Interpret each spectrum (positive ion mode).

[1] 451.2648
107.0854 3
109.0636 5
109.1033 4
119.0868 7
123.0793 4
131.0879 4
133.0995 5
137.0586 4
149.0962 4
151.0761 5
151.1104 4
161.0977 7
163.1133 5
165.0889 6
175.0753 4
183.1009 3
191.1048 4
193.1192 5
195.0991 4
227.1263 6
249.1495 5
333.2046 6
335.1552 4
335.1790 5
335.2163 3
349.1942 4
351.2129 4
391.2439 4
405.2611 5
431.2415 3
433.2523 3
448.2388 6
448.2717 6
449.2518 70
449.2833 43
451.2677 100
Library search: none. No formula scored well. Small ions: 151.0761 C9H11O2+, 149.0962 C10H13O+. RT = 6.0 min

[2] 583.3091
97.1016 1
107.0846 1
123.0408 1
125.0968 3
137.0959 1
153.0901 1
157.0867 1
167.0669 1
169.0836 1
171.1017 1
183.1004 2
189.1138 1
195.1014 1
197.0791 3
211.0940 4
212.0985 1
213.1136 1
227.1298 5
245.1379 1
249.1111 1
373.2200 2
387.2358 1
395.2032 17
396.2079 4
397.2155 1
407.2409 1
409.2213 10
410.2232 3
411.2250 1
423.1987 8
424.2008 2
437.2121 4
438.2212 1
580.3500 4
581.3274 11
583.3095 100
The ion is C28H48NaO11+. A better scan would help confirm this. RT = 6.1 min

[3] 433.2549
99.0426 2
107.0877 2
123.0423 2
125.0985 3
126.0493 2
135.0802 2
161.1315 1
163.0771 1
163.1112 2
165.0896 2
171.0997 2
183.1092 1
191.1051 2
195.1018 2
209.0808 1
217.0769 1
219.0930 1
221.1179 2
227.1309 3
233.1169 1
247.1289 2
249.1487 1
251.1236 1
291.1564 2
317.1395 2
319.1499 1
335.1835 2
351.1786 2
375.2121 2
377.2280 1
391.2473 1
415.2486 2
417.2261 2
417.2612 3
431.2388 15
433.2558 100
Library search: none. No formula scored well. RT = 5.9 min

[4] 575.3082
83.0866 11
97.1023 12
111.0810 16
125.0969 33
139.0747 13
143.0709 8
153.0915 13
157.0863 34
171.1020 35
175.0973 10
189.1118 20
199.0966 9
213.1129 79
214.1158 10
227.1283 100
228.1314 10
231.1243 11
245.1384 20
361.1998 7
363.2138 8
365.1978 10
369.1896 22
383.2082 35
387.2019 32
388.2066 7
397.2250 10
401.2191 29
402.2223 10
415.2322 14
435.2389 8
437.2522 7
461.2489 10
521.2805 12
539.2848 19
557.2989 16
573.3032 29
Tentative composition C28H47O12+. RT = 6.0 min

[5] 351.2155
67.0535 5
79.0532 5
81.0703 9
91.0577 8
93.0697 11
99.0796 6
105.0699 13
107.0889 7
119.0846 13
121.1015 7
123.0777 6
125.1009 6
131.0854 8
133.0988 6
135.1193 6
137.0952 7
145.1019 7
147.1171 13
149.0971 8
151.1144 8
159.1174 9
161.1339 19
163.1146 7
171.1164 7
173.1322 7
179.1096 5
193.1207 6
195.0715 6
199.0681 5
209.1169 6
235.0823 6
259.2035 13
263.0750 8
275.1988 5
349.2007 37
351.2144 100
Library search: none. No formula scored well. Small ions: 159.1174 C12H15+, 147.1171 C11H15+, 105.0699 C8H9+, 93.0697 C7H9+, 81.0703 C6H9+. RT = 6.0 min

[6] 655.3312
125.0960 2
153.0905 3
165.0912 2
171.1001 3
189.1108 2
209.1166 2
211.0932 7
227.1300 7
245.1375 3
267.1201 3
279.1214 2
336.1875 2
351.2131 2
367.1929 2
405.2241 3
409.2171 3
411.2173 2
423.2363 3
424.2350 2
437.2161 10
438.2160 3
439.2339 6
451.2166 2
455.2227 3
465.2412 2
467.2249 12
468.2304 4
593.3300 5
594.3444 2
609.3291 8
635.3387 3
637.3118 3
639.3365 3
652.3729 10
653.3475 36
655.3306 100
Fragment formulas: 467.2249 C22H36NaO9+, 439.2339 C23H35O8+, 437.2161 C21H34NaO8+. Tentative composition C31H52NaO13+. RT = 6.1 min

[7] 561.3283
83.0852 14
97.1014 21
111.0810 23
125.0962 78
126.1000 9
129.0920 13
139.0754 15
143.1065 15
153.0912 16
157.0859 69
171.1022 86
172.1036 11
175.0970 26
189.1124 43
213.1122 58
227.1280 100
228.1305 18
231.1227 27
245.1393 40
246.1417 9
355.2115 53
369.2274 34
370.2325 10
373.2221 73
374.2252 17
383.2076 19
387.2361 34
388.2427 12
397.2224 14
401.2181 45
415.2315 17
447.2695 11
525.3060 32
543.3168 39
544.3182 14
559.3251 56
Tentative composition C28H49O11+. RT = 6.1 min

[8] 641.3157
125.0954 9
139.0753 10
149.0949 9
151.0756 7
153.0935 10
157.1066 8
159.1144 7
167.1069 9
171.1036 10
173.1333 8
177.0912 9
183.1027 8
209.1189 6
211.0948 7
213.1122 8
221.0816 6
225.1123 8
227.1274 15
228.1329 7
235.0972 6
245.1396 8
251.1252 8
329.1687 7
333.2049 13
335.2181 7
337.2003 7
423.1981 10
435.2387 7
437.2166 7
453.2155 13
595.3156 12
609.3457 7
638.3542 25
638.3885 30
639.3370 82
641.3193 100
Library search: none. No formula scored well. Small ions: 173.1333 C13H17+, 167.1069 C10H15O2+, 151.0756 C9H11O2+. RT = 6.0 min

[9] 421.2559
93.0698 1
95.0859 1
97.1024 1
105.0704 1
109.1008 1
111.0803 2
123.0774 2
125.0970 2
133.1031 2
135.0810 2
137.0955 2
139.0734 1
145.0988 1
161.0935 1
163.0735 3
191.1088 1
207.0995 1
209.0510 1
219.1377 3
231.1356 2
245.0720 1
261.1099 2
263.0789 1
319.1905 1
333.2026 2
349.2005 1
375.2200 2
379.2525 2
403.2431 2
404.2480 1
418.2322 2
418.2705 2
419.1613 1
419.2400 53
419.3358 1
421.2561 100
C22H38NaO6+; most likely C22H38O6 as [M+Na]+. No structure assigned. RT = 6.0 min

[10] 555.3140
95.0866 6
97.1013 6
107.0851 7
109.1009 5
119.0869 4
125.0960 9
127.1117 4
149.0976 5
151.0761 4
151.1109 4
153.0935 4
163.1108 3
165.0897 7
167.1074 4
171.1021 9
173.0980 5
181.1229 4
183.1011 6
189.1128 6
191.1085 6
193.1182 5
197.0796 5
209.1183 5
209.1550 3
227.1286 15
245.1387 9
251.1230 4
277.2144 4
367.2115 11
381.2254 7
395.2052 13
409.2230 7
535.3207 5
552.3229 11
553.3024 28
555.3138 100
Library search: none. No formula scored well. Small ions: 171.1021 C9H15O3+, 167.1074 C10H15O2+, 127.1117 C8H15O+, 125.0960 C8H13O+, 97.1013 C7H13+. RT = 6.0 min

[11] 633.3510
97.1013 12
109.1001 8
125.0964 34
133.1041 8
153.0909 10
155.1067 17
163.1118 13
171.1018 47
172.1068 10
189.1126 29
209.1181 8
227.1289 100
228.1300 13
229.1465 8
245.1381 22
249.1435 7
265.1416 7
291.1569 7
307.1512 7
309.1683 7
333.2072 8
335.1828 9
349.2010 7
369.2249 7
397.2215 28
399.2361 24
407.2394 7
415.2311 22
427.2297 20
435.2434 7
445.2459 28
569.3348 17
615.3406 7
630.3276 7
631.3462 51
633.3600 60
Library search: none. No formula scored well. Losses from the precursor: CH2O2 + H2O to 569.3348. Small ions: 171.1018 C9H15O3+, 163.1118 C11H15O+, 155.1067 C9H15O2+, 125.0964 C8H13O+, 97.1013 C7H13+. RT = 6.1 min

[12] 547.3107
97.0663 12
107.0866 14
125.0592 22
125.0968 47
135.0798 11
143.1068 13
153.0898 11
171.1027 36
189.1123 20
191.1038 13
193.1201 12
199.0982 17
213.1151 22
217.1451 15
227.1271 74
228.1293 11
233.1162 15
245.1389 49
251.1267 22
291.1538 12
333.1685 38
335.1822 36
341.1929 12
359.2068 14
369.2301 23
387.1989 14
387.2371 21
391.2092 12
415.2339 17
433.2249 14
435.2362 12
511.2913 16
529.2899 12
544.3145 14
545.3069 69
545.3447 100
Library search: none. No formula scored well. Small ions: 143.1068 C8H15O2+, 125.0968 C8H13O+. RT = 5.9 min

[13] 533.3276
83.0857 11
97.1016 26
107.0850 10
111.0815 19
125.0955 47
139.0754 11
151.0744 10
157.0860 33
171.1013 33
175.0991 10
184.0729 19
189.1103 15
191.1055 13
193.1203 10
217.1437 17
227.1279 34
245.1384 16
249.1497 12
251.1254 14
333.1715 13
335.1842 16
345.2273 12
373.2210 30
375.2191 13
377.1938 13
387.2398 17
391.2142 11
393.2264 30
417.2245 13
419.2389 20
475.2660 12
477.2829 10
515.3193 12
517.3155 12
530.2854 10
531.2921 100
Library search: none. No formula scored well. Small ions: 157.0860 C8H13O3+, 97.1016 C7H13+, 83.0857 C6H11+. RT = 6.0 min

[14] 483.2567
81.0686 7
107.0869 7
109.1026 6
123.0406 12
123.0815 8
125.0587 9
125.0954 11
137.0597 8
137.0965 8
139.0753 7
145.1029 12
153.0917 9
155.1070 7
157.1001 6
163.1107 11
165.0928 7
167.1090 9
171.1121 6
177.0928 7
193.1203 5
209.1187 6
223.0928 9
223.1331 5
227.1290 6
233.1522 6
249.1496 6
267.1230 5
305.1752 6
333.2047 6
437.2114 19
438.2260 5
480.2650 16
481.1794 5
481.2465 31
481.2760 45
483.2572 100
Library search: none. No formula scored well. Small ions: 155.1070 C9H15O2+, 153.0917 C9H13O2+, 137.0965 C9H13O+. RT = 6.0 min

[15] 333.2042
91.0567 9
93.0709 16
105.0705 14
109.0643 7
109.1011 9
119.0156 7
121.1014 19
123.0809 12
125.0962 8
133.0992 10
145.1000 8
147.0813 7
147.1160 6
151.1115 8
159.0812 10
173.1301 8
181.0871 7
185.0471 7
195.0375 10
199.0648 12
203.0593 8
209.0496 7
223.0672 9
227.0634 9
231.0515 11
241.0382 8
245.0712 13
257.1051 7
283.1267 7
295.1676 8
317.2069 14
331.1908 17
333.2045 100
Tentative composition C18H30NaO4+. RT = 6.0 min

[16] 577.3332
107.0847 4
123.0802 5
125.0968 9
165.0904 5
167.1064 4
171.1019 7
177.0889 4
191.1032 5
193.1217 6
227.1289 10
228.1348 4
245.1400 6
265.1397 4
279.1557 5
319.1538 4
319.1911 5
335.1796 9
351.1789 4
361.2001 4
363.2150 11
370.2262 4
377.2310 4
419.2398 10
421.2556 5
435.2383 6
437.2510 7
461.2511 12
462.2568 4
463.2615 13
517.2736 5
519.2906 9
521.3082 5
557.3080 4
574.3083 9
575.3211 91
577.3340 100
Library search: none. No formula scored well. Small ions: 171.1019 C9H15O3+, 125.0968 C8H13O+. RT = 6.1 min

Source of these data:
Sample origin: Homo sapiens
Mass spectrometer: maXis
Study design: Human fecal samples analysed by untargeted LC-MS metabolomics.
Preparation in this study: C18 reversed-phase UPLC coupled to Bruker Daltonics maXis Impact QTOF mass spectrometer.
Material: feces
Method: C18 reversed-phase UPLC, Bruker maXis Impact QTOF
Project: ONR - Human- QTOF
Keywords: human, fecal
MassIVE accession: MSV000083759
